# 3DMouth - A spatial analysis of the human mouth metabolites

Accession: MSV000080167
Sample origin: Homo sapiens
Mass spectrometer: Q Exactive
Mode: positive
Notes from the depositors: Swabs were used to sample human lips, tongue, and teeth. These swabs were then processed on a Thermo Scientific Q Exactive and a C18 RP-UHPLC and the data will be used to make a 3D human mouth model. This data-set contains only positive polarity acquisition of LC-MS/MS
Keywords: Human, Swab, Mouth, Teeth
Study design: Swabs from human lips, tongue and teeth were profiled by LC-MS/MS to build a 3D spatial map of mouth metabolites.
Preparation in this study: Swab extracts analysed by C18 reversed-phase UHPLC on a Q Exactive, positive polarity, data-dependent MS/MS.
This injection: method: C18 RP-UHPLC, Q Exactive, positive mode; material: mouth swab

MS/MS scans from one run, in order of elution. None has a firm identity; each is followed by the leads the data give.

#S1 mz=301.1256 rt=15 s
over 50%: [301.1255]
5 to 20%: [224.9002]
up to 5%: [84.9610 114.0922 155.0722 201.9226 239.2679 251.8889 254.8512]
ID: Best ion formula, uncertain: C12H22NaO7+. This scan alone may not settle the call.

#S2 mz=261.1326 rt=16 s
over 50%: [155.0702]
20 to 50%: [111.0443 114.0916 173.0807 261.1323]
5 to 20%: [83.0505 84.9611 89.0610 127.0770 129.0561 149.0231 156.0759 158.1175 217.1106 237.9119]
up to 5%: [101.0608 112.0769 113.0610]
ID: Likely magnesium adduct ion: MgC12H19N3O2+. Confidence 0.65.

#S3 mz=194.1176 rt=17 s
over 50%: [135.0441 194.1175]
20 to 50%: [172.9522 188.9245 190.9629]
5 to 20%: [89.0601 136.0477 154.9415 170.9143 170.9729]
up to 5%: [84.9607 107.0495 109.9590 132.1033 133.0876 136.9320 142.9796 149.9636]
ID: Composition C11H16NO2+; not identified further. This scan alone may not settle the call.

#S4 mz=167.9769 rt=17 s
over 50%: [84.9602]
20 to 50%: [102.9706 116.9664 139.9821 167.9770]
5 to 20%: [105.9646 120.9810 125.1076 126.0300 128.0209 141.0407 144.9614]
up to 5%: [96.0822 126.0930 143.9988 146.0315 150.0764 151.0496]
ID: Reads as inorganic or metal-containing ion. This scan alone may not settle the call. Confidence 0.78.

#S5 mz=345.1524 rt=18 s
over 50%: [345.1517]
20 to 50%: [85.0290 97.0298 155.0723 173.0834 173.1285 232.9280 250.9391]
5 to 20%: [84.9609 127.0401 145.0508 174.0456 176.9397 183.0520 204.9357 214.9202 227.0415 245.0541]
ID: By mass alone: 97.0298 C5H5O2+, 85.0290 C4H5O2+. Formula: undetermined. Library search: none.

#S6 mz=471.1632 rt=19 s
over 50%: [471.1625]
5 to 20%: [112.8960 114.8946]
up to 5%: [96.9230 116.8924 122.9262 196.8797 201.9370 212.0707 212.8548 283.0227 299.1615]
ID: Composition C20H32KO10+; not identified further. Another ion of the same compound would help confirm this.

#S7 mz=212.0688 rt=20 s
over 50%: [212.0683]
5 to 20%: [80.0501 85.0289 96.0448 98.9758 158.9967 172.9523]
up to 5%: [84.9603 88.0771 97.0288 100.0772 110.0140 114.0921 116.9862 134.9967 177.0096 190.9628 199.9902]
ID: Best ion formula, uncertain: C8H15KNO3+. Another ion of the same compound would help confirm this.

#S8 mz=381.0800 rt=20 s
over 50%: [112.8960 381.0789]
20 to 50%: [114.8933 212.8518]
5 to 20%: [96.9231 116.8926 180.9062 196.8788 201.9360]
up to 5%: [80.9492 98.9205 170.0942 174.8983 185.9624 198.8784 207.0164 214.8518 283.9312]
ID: Reads as inorganic or metal-containing ion. Confidence 0.80.

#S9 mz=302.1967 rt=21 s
over 50%: [102.0917 [C5H12NO+] 302.1960 [precursor]]
20 to 50%: [112.8960 123.1169 [C9H15+] 174.1149 202.1073 [C9H16NO4+]]
5 to 20%: [84.0821 [C5H10N+] 103.0950 145.0497 [C6H9O4+] 162.0760 [C6H12NO4+] 172.9527 181.9792 199.9899 279.9565]
up to 5%: [96.9234 114.8946 185.9595 203.1141]
ID: Ion C15H28NO5+, likely [M+H]+ of C15H27NO5; structure open. Confidence 0.86.
Chance of each structure for C15H27NO5 [M+H]+: CC1(C)CC(O)CC(C)(C)N1CCOC(=O)CCC(=O)O, p=0.28; other, p=0.72

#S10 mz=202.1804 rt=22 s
over 50%: [202.1801 [precursor]]
20 to 50%: [85.0289 [C4H5O2+] 102.0917 [C5H12NO+]]
5 to 20%: [130.1591 [C8H20N+ (loss of C3H4O2)] 145.0495 179.9907]
up to 5%: [85.0653 [C5H9O+] 86.0969 [C5H12N+] 103.0951 114.0916 [C6H12NO+ (loss of C5H12O)] 120.8784 128.9508 138.0548 146.9614 156.9747 174.9853 185.0707 198.0022]
ID: Tentatively 4-Hydroxy-1-(2-hydroxyethyl)-2,2,6,6-tetramethylpiperidine, CC1(C)CC(O)CC(C)(C)N1CCO (C11H23NO2, [M+H]+). Confidence 0.67.
Chance of each structure for C11H23NO2 [M+H]+: 4-Hydroxy-1-(2-hydroxyethyl)-2,2,6,6-tetramethylpiperidine, CC1(C)CC(O)CC(C)(C)N1CCO, p=0.67; other, p=0.33

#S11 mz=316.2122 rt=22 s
over 50%: [216.1229 [C10H18NO4+] 316.2116 [precursor]]
20 to 50%: [102.0917 [C5H12NO+]]
5 to 20%: [84.0813 [C5H10N+] 115.0405 [C5H7O3+] 123.1185 [C9H15+] 159.0650 [C7H11O4+] 172.9524 176.0916 [C7H14NO4+] 214.9627 217.1265]
up to 5%: [81.0713 [C6H9+] 85.0662 [C5H9O+] 99.0455 [C5H7O2+] 154.9431 169.9880 190.9656 196.9540]
ID: Tentatively COC(=O)CCC(=O)OCCN1C(C)(C)CC(O)CC1(C)C (C16H29NO5, [M+H]+). Confidence 0.63.
Chance of each structure for C16H29NO5 [M+H]+: COC(=O)CCC(=O)OCCN1C(C)(C)CC(O)CC1(C)C, p=0.63; C=C(CC(=O)OC)OOCCN1C(C)(C)CC(O)CC1(C)C, p=0.06; COC(=O)CCC(=O)OCCN1C(C)(C)CCC(O)C1(C)C, p=0.03; other, p=0.28

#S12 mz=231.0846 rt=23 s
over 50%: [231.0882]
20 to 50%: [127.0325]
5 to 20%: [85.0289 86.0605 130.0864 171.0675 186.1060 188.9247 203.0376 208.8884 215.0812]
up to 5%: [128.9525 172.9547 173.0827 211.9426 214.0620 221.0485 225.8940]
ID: Best ion formula, uncertain: C9H12N4NaO2+. Another ion of the same compound would help confirm this.

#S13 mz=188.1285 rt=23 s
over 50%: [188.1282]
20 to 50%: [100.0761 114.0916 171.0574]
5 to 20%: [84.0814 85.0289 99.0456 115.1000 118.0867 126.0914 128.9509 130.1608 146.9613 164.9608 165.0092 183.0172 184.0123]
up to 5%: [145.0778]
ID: Best ion formula, uncertain: C9H18NO3+.

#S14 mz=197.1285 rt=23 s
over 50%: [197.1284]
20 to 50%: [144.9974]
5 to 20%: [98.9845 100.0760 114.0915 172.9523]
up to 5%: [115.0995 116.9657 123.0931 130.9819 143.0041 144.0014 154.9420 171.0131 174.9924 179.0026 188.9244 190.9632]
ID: Best ion formula, uncertain: C10H17N2O2+. This scan alone may not settle the call.

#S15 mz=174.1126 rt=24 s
over 50%: [174.1124 [precursor]]
5 to 20%: [100.0760 [C5H10NO+ (loss of C3H6O2)] 114.0916 [C6H12NO+ (loss of C2H4O2)]]
up to 5%: [84.0449 [C4H6NO+ (loss of C4H10O2)] 84.9602 100.9913 111.0444 [C6H7O2+ (loss of C2H9NO)] 113.9639 115.1003 116.0709 [C5H10NO2+ (loss of C3H6O)] 119.0017 128.9508 130.0863 [C6H12NO2+ (loss of C2H4O)] 146.0811 [C6H12NO3+ (loss of C2H4)] 146.9612 151.9374 155.0701 165.0070]
ID: Ion C8H16NO3+, likely [M+H]+ of C8H15NO3; structure open. Confidence 0.88.
